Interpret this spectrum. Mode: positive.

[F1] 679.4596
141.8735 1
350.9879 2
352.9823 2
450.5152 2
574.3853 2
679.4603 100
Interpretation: Ion formula C33H68NaO12+; adduct and structure open. This ion alone may not settle the call. Observed at 8.5 min.

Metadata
Organism: Bathymodiolus azoricus
Instrument: Q Exactive
Preparation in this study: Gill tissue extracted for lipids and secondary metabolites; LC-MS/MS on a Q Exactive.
Material: gill tissue
Title: Bathymodiolus comp
